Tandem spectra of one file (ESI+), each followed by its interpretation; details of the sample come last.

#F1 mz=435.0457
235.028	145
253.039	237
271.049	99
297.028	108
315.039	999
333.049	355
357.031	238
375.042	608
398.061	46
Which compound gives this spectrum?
Formula candidates: C13H15N4O11S+, score 0.09. Observed at 36 s.

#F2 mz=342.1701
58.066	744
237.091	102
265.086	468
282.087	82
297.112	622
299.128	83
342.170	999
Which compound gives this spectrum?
The ion is C20H24NO4+. Class: Aporphines. Observed at 39 s.
Peak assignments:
342.170 = precursor
299.128 = C18H19O4+
297.112 = C18H17O4+
265.086 = C17H13O3+
237.091 = C16H13O2+
58.066 = C3H8N+
Chance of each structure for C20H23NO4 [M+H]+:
Magnoflorine, COc1cc2c3c(c1[O-])-c1c(ccc(OC)c1O)CC3[N+](C)(C)CC2 30%
not listed 70%

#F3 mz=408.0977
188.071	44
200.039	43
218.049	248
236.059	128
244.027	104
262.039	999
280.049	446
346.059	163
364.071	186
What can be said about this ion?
Neutral losses: C6H10O4 to 262.039. Observed at 40 s.

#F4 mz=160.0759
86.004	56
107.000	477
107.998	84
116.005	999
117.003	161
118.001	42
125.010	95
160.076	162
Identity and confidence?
Ion formula probably C10H10NO+. May be an in-source fragment. Some main peaks are unassigned, so the spectrum may be mixed. Observed at 41 s.

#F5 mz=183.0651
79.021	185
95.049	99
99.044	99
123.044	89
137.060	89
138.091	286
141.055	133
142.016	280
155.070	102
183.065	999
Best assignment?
C9H11O4+; most likely C9H10O4 as [M+H]+. No structure assigned. Observed at 44 s.

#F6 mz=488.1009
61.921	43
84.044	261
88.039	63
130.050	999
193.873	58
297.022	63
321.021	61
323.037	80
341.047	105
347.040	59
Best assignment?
Formula candidates: C23H22NO9S+, score 0.40. By mass alone: 130.050 C5H8NO3+, 88.039 C3H6NO2+, 84.044 C4H6NO+. Observed at 46 s.

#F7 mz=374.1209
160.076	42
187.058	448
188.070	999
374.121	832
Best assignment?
Formula candidates: C17H21NNaO7+, score 0.61; C15H24N3O4S2+, score 0.19. If right, neutral C17H21NO7, [M+Na]+. Assuming C17H21NNaO7+: assigned ions: 188.070 C11H10NO2+, 187.058 C6H12NaO5+, 160.076 C10H10NO+. Observed at 47 s.

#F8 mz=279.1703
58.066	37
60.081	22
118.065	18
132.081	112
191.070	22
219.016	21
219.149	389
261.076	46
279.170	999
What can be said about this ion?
Ion formula probably C15H23N2O3+. Observed at 53 s.
Peak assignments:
279.170 = precursor
219.149 = C13H19N2O+
191.070 = C11H11O3+
132.081 = C9H10N+
118.065 = C8H8N+
60.081 = C3H10N+
58.066 = C3H8N+

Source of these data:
Acquired on: Q Exactive
Preparation in this study: Natural product library plates analysed by LC-MS/MS, Q Exactive, positive ionisation mode.
Sample metadata: method: Q Exactive, positive mode; material: natural product library plate
Dataset: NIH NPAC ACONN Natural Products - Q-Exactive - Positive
